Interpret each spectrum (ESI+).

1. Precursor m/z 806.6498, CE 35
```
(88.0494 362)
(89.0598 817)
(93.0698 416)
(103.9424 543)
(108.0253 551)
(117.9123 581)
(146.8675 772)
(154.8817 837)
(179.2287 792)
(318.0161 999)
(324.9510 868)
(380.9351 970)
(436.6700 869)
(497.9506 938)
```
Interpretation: Ion formula probably C48H88NO8+. This scan alone may not settle the call. Much of the strong signal is not assigned to this ion. The spectrum may be mixed. Retention time: 8.4 min.

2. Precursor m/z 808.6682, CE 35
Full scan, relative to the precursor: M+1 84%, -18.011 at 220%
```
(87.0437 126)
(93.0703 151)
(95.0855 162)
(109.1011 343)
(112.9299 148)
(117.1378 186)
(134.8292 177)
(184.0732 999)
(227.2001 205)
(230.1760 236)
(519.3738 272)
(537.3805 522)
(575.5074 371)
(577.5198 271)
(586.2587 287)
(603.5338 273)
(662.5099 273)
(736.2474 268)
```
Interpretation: By mass alone: 109.1011 C8H13+, 95.0855 C7H11+, 93.0703 C7H9+, 87.0437 C4H7O2+. Retention time: 8.4 min.

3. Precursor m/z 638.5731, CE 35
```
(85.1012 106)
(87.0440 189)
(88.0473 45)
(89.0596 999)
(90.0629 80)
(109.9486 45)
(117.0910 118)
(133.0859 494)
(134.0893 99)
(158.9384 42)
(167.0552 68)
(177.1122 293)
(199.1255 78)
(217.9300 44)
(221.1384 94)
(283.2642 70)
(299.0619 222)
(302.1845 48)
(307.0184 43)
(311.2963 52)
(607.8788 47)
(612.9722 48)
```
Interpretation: Likely formula C39H72O5 ([M+NH4]+, ion C39H76NO5+). The spectrum may be mixed. Retention time: 8.5 min.
Peak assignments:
283.2642 = C18H35O2+
117.0910 = C6H13O2+
87.0440 = C4H7O2+
85.1012 = C6H13+

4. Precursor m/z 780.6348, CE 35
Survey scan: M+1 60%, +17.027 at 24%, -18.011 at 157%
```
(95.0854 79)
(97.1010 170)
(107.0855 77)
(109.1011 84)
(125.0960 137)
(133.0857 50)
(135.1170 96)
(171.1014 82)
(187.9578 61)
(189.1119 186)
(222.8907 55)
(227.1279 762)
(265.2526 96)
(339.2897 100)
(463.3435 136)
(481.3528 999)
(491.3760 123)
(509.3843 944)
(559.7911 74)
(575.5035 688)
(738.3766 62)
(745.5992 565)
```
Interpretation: Ion formula probably C46H86NO8+. Retention time: 8.5 min.
Peak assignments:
745.5992 = C46H81O7+ (loss of H2O + NH3)
575.5035 = C37H67O4+
509.3843 = C30H53O6+
481.3528 = C28H49O6+
463.3435 = C28H47O5+
339.2897 = C21H39O3+
265.2526 = C18H33O+
227.1279 = C12H19O4+
189.1119 = C9H17O4+
171.1014 = C9H15O3+
135.1170 = C10H15+
125.0960 = C8H13O+
109.1011 = C8H13+
107.0855 = C8H11+
97.1010 = C7H13+
95.0854 = C7H11+

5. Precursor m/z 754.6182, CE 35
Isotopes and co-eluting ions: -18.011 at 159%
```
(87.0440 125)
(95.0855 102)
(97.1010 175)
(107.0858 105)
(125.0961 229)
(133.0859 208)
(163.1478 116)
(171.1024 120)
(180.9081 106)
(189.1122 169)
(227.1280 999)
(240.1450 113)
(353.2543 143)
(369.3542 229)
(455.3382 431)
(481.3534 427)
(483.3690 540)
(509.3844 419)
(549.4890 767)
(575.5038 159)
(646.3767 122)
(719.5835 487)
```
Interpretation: Ion formula probably C44H84NO8+. Retention time: 8.5 min.
Peak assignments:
719.5835 = C44H79O7+ (loss of H2O + NH3)
575.5038 = C37H67O4+
549.4890 = C35H65O4+
509.3844 = C30H53O6+
483.3690 = C28H51O6+
481.3534 = C28H49O6+
455.3382 = C26H47O6+
353.2543 = C17H37O7+
240.1450 = C9H22NO6+
227.1280 = C12H19O4+
189.1122 = C9H17O4+
171.1024 = C9H15O3+
163.1478 = C12H19+
125.0961 = C8H13O+
107.0858 = C8H11+
97.1010 = C7H13+
95.0855 = C7H11+
87.0440 = C4H7O2+

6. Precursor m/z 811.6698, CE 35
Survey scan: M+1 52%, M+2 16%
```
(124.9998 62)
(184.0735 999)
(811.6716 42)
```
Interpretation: Likely formula C47H91N2O6P ([M+H]+, ion C47H92N2O6P+). Retention time: 8.5 min.
Peak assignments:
811.6716 = precursor
184.0735 = C5H15NO4P+
124.9998 = C2H6O4P+

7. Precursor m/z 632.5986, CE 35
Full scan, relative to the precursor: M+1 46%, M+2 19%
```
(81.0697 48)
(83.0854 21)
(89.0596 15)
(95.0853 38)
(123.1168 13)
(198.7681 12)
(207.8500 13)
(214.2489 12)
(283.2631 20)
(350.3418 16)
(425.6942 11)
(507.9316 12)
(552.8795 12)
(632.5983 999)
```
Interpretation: Ion formula probably C41H78NO3+. Retention time: 8.5 min.
Chance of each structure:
10% CCCCCC=CCC=CCCCCCCCCOCC(CN(C)C)OCC(C)OCCCCCC=CCC=CCCCCC as [M+H]+
9% CCCCCC=CCC=CCCCCCCCCOCC(CN(C)C)OC(C)COCCCCCC=CCC=CCCCCC as [M+H]+
3% C#CC(C)(CCCC(C)CCCC(C)CCCC(C)C)OC(=O)OC(C)(C#C)CCCC(C)CCCC(C)CCCC(C)C as [M+NH4]+
78% other
Peak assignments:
632.5983 = precursor
350.3418 = C23H44NO+
283.2631 = C18H35O2+
123.1168 = C9H15+
95.0853 = C7H11+
83.0854 = C6H11+
81.0697 = C6H9+

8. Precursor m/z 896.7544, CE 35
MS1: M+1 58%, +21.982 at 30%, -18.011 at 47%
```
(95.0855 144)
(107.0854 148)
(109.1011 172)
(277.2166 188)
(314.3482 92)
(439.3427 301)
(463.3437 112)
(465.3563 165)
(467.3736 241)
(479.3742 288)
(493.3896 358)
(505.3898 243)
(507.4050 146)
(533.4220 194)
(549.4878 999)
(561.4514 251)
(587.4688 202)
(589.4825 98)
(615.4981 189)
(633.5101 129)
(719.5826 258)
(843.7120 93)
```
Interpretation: By mass alone: 109.1011 C8H13+, 107.0854 C8H11+, 95.0855 C7H11+. Retention time: 8.5 min.

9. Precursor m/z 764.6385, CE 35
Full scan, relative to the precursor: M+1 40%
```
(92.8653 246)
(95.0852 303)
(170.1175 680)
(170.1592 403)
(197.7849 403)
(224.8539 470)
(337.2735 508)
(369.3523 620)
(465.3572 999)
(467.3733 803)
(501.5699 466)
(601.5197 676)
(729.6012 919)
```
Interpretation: Likely formula C46H85NO7 ([M+H]+, ion C46H86NO7+). Likely class: Glycerolipids. This scan alone may not settle the call. Retention time: 8.5 min.
Chance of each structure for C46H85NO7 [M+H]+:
6% CCCCCCCCC=CCCCCCCCC(=O)OC(COC(=O)CCCCCCCCCCCCCCC)COC(=O)CCCCCCCC(N)=O (in silico)
4% CCCCCCCCC=CCCCCCCCC(=O)OCC(COC(=O)CCCCCCCCCCCCCCC)OC(=O)CCCCCCCC(N)=O (in silico)
3% CCCCCCCCC=CCCCCCCCC(=O)OCC(COC(=O)CCCCCCCC(N)=O)OC(=O)CCCCCCCCCCCCCCC (in silico)
87% other
Peak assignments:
729.6012 = C46H81O6+ (loss of H2O + NH3)
601.5197 = C39H69O4+
467.3733 = C28H51O5+
465.3572 = C28H49O5+
369.3523 = C27H45+
337.2735 = C21H37O3+
170.1175 = C9H16NO2+
95.0852 = C7H11+

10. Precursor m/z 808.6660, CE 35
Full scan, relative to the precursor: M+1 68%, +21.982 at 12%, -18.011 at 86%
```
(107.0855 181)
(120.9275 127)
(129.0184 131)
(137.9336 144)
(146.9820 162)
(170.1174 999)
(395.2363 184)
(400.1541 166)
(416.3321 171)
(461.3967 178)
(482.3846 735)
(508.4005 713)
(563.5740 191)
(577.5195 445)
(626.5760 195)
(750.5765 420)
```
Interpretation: Ion formula probably C48H90NO8+. This scan alone may not settle the call. Retention time: 8.5 min.
Peak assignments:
626.5760 = C46H74+•
577.5195 = C37H69O4+
563.5740 = C38H75O2+
508.4005 = C30H54NO5+
482.3846 = C28H52NO5+
416.3321 = C30H42N+
170.1174 = C9H16NO2+
129.0184 = C5H5O4+
107.0855 = C8H11+

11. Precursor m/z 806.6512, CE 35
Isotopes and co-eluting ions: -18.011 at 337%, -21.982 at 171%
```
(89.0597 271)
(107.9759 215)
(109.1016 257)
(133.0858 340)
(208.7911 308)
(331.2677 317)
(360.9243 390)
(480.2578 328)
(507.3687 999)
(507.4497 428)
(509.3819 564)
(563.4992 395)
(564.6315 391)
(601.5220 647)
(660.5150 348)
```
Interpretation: Ion formula probably C48H88NO8+. Retention time: 8.5 min.

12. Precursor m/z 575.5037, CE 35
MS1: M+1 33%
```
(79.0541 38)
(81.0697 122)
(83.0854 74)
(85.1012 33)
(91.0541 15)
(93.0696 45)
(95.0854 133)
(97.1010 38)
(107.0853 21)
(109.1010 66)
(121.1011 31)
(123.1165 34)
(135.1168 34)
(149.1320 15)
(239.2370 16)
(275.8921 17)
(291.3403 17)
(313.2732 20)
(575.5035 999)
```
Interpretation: Composition C37H67O4+; not identified further. This scan alone may not settle the call. Retention time: 8.5 min.
Peak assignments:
575.5035 = precursor
313.2732 = C19H37O3+
239.2370 = C16H31O+
149.1320 = C11H17+
135.1168 = C10H15+
123.1165 = C9H15+
121.1011 = C9H13+
109.1010 = C8H13+
107.0853 = C8H11+
97.1010 = C7H13+
95.0854 = C7H11+
93.0696 = C7H9+
91.0541 = C7H7+
85.1012 = C6H13+
83.0854 = C6H11+
81.0697 = C6H9+
79.0541 = C6H7+

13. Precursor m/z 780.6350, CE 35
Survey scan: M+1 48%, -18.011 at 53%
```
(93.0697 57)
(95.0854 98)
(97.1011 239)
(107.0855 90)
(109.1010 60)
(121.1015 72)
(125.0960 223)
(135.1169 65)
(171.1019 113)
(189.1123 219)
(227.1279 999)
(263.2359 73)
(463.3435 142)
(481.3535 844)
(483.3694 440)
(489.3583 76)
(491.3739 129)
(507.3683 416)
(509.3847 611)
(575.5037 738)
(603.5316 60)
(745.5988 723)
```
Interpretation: Ion formula probably C46H86NO8+. Retention time: 8.5 min.
Peak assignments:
745.5988 = C46H81O7+ (loss of H2O + NH3)
575.5037 = C37H67O4+
509.3847 = C30H53O6+
507.3683 = C30H51O6+
491.3739 = C30H51O5+
483.3694 = C28H51O6+
481.3535 = C28H49O6+
463.3435 = C28H47O5+
263.2359 = C18H31O+
227.1279 = C12H19O4+
189.1123 = C9H17O4+
171.1019 = C9H15O3+
135.1169 = C10H15+
125.0960 = C8H13O+
121.1015 = C9H13+
109.1010 = C8H13+
107.0855 = C8H11+
97.1011 = C7H13+
95.0854 = C7H11+
93.0697 = C7H9+

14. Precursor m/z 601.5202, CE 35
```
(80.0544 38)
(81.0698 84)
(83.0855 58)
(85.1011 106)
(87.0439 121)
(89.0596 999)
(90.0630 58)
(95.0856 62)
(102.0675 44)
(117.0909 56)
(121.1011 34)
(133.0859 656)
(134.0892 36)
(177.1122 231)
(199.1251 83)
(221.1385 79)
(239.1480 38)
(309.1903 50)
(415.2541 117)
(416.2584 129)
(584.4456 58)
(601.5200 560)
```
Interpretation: Ion formula probably C39H69O4+. This ion alone may not settle the call. The spectrum may be mixed. Retention time: 8.5 min.
Peak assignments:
601.5200 = precursor
117.0909 = C6H13O2+
95.0856 = C7H11+
87.0439 = C4H7O2+
85.1011 = C6H13+
83.0855 = C6H11+
81.0698 = C6H9+

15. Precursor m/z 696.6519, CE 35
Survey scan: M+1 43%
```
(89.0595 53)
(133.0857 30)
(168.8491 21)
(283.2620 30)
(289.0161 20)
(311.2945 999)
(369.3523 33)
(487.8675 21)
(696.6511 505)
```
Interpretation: Ion formula probably C43H86NO5+. Retention time: 8.5 min.
Chance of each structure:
43% 2-hydroxyethyl-methyl-bis(2-octadecanoyloxyethyl)azanium, CCCCCCCCCCCCCCCCCC(=O)OCC[N+](C)(CCO)CCOC(=O)CCCCCCCCCCCCCCCCC as [M]+
5% CCCCCCCCCCCCCCCCCC(=O)OCCN(CCCO)CCOC(=O)CCCCCCCCCCCCCCCCC as [M+H]+
52% other
Peak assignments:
696.6511 = precursor
311.2945 = C20H39O2+

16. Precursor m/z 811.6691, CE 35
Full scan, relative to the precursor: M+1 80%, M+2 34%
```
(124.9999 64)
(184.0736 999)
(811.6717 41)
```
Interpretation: Likely formula C47H91N2O6P ([M+H]+, ion C47H92N2O6P+). Retention time: 8.5 min.
Peak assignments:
811.6717 = precursor
184.0736 = C5H15NO4P+
124.9999 = C2H6O4P+

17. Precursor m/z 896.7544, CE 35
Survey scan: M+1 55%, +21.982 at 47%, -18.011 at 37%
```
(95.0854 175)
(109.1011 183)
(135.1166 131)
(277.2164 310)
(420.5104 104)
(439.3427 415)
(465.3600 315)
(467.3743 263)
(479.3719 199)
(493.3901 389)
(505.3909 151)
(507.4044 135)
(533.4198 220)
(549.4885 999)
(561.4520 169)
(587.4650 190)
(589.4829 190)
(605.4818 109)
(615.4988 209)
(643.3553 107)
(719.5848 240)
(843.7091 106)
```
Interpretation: By mass alone: 135.1166 C10H15+, 109.1011 C8H13+, 95.0854 C7H11+. Retention time: 8.5 min.

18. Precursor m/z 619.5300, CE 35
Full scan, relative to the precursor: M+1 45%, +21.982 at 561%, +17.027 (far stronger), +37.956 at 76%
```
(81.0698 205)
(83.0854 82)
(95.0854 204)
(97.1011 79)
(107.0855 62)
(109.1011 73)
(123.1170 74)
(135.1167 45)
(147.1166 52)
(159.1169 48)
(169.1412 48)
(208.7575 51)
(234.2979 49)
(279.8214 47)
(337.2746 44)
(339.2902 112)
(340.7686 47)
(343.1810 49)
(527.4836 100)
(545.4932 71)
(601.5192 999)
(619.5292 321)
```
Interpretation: Ion formula probably C39H71O5+. Retention time: 8.5 min.
Peak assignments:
619.5292 = precursor
601.5192 = C39H69O4+ (loss of H2O)
545.4932 = C36H65O3+ (loss of C3H6O2)
527.4836 = C36H63O2+ (loss of C3H8O3)
339.2902 = C21H39O3+
337.2746 = C21H37O3+
159.1169 = C12H15+
147.1166 = C11H15+
135.1167 = C10H15+
123.1170 = C9H15+
109.1011 = C8H13+
107.0855 = C8H11+
97.1011 = C7H13+
95.0854 = C7H11+
83.0854 = C6H11+
81.0698 = C6H9+

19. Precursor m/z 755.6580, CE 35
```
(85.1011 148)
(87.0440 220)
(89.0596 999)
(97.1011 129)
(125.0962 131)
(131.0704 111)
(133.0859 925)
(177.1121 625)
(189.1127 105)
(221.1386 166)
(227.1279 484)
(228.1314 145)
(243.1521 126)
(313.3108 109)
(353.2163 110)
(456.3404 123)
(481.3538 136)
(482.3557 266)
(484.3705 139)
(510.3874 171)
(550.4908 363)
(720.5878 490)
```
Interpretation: By mass alone: 131.0704 C6H11O3+, 125.0962 C8H13O+, 97.1011 C7H13+, 89.0596 C4H9O2+, 87.0440 C4H7O2+, 85.1011 C6H13+. Possible markers: 89.0596 (polyethylene glycol unit). Retention time: 8.6 min.

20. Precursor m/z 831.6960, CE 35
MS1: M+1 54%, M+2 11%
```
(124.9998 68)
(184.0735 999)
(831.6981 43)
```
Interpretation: Likely formula C47H95N2O7P ([M+H]+, ion C47H96N2O7P+). Retention time: 8.6 min.
Peak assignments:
831.6981 = precursor
184.0735 = C5H15NO4P+
124.9998 = C2H6O4P+

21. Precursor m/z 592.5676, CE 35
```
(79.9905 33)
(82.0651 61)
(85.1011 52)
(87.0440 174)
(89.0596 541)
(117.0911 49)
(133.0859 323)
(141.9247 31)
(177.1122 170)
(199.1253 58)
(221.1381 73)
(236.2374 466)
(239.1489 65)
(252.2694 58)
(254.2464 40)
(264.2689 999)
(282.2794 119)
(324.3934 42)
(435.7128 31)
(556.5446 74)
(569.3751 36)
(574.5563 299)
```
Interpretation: A weak lead: Cer 38:2;O2, C38H73NO3, [M+H]+. The spectrum may be mixed. Retention time: 8.6 min.
Peak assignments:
574.5563 = C38H72NO2+ (loss of H2O)
556.5446 = C38H70NO+ (loss of 2 H2O)
282.2794 = C18H36NO+
264.2689 = C18H34N+
252.2694 = C17H34N+
236.2374 = C16H30N+
117.0911 = C6H13O2+
87.0440 = C4H7O2+
85.1011 = C6H13+
82.0651 = C5H8N+

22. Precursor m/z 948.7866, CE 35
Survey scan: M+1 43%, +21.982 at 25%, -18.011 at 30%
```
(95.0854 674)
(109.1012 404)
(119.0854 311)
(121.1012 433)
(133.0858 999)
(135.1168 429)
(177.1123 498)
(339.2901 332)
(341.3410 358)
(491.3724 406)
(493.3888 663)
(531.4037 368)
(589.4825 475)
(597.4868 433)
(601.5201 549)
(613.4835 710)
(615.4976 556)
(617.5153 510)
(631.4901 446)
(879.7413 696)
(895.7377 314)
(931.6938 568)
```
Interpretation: Ion formula probably C57H106NO9+. Retention time: 8.6 min.
Peak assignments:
895.7377 = C57H99O7+ (loss of 2 H2O + NH3)
617.5153 = C39H69O5+
615.4976 = C39H67O5+
601.5201 = C39H69O4+
589.4825 = C37H65O5+
531.4037 = C33H55O5+
493.3888 = C30H53O5+
491.3724 = C30H51O5+
341.3410 = C22H45O2+
339.2901 = C21H39O3+
135.1168 = C10H15+
121.1012 = C9H13+
119.0854 = C9H11+
109.1012 = C8H13+
95.0854 = C7H11+

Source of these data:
Species: Homo sapiens
Acquired on: Obitrap ID-X Tribrid
Study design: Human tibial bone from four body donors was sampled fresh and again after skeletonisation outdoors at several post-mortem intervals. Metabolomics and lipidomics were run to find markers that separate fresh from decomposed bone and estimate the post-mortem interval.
This injection: material: tibial bone; decomposition stage: Fresh; method: reversed-phase C18, positive ESI, lipidomics; time: 2-10 days (fresh, pre-placement); clinical group: deceased body donor
Data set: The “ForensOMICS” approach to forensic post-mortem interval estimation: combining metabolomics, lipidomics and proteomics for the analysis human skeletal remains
